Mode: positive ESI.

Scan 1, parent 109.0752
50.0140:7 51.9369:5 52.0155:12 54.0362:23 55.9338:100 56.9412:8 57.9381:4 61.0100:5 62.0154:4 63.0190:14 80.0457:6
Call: Best ion formula, uncertain: C6H9N2+. Possibly formed in the source. Much of the strong signal is not assigned to this ion. Eluted at 0.9 min.

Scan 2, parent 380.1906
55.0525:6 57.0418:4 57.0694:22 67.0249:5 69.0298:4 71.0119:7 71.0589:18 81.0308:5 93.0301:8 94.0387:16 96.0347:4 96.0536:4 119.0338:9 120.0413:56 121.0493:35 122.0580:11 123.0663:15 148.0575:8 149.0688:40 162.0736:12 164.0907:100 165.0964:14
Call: Fragments with one fitting formula: 71.0589 C3H7N2+, 71.0119 C3H3O2+, 57.0694 C4H9+, 55.0525 C4H7+. Eluted at 1.4 min.

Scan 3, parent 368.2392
55.0541:34[C4H7+] 56.0491:3 65.0382:5[C5H5+] 67.0386:4 69.9479:3 79.0519:9 81.0688:13[C6H9+] 82.0657:13[C5H8N+] 91.0583:5 92.0498:3 93.0674:3 95.0309:3 95.0541:3 109.0455:8 110.0590:100[C6H8NO+] 111.0627:7 121.0222:3 130.0641:5[C9H8N+] 142.0606:4 167.0198:4 192.1047:4 321.3801:5
Call: Best ion formula, uncertain: C20H34NO5+. This scan alone may not settle the call. Eluted at 1.5 min.

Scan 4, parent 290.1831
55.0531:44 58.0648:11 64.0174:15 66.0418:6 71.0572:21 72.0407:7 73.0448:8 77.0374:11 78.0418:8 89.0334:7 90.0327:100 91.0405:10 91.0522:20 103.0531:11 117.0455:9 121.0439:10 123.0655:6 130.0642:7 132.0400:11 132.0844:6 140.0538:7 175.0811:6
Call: Fragments with one fitting formula: 58.0648 C3H8N+, 55.0531 C4H7+. Eluted at 1.5 min.

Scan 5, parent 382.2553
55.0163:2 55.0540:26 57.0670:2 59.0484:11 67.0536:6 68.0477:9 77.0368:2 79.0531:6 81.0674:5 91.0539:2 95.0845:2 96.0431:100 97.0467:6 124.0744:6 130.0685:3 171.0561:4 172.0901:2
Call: Fragments with one fitting formula: 59.0484 C3H7O+, 55.0540 C4H7+. Eluted at 1.6 min.

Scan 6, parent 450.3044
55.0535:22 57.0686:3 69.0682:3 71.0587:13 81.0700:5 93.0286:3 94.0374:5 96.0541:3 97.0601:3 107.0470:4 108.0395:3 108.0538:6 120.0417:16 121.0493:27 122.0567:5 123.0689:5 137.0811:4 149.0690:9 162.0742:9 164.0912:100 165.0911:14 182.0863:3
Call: Fragments with one fitting formula: 81.0700 C6H9+, 71.0587 C3H7N2+, 55.0535 C4H7+. Eluted at 1.7 min.

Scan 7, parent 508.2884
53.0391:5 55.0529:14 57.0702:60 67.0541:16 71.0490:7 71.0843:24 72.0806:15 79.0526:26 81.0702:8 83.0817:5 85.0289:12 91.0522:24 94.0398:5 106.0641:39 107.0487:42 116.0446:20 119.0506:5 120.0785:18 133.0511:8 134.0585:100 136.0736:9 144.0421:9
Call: Fragments with one fitting formula: 85.0289 C4H5O2+, 81.0702 C6H9+, 72.0806 C4H10N+, 71.0843 C5H11+, 67.0541 C5H7+, 57.0702 C4H9+, 55.0529 C4H7+, 53.0391 C4H5+. Eluted at 2.0 min.

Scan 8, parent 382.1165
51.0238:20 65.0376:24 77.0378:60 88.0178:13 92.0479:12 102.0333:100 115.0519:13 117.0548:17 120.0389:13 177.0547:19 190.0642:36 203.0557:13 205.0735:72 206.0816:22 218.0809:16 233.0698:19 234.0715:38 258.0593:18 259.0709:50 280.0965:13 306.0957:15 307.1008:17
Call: Fragments with one fitting formula: 51.0238 C4H3+. Eluted at 2.3 min.

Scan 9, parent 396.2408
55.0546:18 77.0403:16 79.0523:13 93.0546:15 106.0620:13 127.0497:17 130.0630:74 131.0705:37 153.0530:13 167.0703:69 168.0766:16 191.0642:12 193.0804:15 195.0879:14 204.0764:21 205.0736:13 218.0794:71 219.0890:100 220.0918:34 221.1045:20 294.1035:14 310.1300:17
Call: Fragments with one fitting formula: 55.0546 C4H7+. Eluted at 2.5 min.

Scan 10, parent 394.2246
91.0529:26 92.0478:14 118.0642:18[C8H8N+] 119.0827:20 130.0636:20 167.0661:12 190.0623:25[C12H9NNa+] 208.0915:13 217.0731:80 218.0810:100 219.0826:40 255.0970:13 256.0934:16 267.0879:15[C17H12N2Na+] 281.1040:93[C18H14N2Na+] 282.1068:30 293.1049:58[C19H14N2Na+] 294.1096:48 309.1245:15 310.1218:12 322.1327:19[C20H17N3Na+ loss of C5H12] 336.1507:19
Call: Best ion formula, uncertain: C25H29N3Na+. Another ion of the same compound would help confirm this. Eluted at 2.5 min.

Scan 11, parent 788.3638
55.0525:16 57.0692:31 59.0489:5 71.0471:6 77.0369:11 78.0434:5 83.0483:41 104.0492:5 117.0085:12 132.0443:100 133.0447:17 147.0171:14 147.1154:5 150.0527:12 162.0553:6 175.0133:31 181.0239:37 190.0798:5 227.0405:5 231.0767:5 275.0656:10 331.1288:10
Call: Fragments with one fitting formula: 104.0492 C7H6N+, 59.0489 C3H7O+, 57.0692 C4H9+, 55.0525 C4H7+. Eluted at 2.8 min.

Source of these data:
Sample origin: Antarctic bacteria
MS platform: Agilent QTOF
Medium: M2
Treatment: sodium nitroprusside (SNP)
Project: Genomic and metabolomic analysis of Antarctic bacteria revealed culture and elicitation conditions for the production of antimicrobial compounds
